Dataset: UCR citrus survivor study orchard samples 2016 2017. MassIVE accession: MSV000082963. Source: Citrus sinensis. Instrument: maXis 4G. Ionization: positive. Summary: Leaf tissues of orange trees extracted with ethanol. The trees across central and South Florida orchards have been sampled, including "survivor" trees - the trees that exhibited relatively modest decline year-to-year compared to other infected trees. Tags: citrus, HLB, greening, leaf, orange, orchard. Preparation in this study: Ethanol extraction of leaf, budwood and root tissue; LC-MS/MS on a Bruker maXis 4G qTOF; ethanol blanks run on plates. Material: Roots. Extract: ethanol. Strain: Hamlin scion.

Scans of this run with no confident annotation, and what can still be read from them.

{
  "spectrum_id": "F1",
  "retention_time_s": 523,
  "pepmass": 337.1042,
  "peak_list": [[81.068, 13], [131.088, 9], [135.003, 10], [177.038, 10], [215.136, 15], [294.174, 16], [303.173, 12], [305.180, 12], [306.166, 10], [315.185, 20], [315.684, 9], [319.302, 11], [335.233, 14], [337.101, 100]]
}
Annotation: Ion formula probably C18H18NaO5+. This scan alone may not settle the call.

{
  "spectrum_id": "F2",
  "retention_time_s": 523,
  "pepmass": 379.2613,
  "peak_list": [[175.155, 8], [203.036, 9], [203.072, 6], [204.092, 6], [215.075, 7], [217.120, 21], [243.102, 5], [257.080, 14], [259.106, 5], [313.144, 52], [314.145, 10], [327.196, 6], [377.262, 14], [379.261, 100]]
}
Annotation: Ion formula C24H36NaO2+; adduct and structure open. Another ion of the same compound would help confirm this.

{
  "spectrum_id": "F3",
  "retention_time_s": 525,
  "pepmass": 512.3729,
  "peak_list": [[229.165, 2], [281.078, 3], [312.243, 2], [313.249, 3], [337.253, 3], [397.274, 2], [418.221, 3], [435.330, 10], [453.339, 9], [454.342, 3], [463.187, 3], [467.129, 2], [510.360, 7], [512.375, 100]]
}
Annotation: Ion formula probably C32H50NO4+.

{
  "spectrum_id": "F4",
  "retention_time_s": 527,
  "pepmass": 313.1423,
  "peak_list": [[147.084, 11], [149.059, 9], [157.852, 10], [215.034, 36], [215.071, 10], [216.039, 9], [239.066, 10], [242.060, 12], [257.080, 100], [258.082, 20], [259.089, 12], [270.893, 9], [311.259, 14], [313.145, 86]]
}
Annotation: Ion C19H21O4+, likely [M+H]+ of C19H20O4; structure open. Confidence 0.81.
Fragment ions: 149.059 = C9H9O2+; 215.034 = C12H7O4+ (loss of C7H14); 215.071 = C13H11O3+ (loss of C6H10O); 257.080 = C15H13O4+ (loss of C4H8); 313.145 = C19H21O4+ (precursor)

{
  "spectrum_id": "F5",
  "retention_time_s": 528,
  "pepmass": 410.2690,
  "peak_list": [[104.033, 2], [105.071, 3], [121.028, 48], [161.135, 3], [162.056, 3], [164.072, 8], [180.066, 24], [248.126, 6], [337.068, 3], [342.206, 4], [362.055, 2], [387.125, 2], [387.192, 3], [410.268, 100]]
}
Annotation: Ion formula probably C26H36NO3+. Confidence 0.81.
Fragment ions: 104.033 = C3H6NO3+; 105.071 = C8H9+; 121.028 = C7H5O2+; 164.072 = C9H10NO2+; 180.066 = C9H10NO3+; 248.126 = C14H18NO3+; 342.206 = C21H28NO3+ (loss of C5H8); 410.268 = C26H36NO3+ (precursor)

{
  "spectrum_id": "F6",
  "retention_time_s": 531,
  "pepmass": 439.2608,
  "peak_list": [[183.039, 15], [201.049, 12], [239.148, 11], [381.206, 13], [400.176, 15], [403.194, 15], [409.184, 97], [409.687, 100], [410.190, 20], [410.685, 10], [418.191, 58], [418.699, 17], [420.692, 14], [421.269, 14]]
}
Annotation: Formula: undetermined. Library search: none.

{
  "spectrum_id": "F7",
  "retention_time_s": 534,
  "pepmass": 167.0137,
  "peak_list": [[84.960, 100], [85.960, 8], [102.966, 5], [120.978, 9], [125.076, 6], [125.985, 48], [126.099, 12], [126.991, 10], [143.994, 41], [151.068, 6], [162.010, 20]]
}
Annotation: Reads as inorganic or metal-containing ion. Confidence 0.80.

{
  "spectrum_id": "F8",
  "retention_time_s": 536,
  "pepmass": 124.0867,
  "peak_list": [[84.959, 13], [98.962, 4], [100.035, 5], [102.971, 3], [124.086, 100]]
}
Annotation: Ion formula probably C6H10N3+.

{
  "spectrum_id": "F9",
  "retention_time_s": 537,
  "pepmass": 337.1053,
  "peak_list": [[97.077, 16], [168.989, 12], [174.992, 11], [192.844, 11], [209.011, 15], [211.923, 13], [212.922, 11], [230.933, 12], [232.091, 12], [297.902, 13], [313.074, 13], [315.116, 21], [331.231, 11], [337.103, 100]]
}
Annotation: By mass alone: 97.077 C5H9N2+. Formula: undetermined. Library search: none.

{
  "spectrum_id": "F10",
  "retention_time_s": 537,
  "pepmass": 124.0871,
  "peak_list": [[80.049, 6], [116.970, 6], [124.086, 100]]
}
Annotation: Ion C6H10N3+, likely [M+H]+ of C6H9N3; structure open. Confidence 0.87.
Structure candidates for C6H9N3 [M+H]+, most likely first: 0.14 benzene-1,3,5-triamine, Nc1cc(N)cc(N)c1; 0.06 benzene-1,2,4-triamine, Nc1ccc(N)c(N)c1; 0.03 benzene-1,2,3-triamine, Nc1cccc(N)c1N; 0.77 something else
Fragment ions: 80.049 = C5H6N+ (loss of CH4N2); 124.086 = C6H10N3+ (precursor)

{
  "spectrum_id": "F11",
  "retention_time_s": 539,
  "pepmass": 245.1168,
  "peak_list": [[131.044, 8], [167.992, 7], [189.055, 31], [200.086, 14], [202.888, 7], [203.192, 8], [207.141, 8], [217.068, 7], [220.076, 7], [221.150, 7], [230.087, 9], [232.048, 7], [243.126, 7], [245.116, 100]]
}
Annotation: Ion formula probably C15H17O3+.

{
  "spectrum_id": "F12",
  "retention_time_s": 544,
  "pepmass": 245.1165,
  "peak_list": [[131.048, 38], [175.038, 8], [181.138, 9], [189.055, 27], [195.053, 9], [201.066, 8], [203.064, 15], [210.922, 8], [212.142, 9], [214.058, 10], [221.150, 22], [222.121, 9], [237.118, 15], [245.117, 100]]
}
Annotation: Tentatively Osthole, COc1ccc2ccc(=O)oc2c1CC=C(C)C (C15H16O3, [M+H]+).

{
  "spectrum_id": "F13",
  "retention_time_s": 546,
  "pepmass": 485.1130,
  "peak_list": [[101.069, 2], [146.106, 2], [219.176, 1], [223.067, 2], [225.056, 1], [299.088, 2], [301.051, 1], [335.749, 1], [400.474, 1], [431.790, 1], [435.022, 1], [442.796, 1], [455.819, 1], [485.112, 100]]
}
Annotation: Ion formula C23H21F3N2NaO3S+; adduct and structure open. Another ion of the same compound would help confirm this.

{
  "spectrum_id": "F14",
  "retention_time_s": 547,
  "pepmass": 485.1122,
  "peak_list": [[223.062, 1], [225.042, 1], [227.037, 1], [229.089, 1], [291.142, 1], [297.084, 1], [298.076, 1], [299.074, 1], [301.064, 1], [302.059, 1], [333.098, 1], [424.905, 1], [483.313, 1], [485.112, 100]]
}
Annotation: Ion formula C23H21F3N2NaO3S+; adduct and structure open. Another ion of the same compound would help confirm this.

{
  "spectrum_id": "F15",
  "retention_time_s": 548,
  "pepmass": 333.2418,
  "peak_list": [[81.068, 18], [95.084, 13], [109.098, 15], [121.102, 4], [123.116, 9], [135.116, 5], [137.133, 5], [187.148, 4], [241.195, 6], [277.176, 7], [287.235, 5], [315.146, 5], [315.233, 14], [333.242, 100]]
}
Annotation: Ion formula C21H33O3+; adduct and structure open.
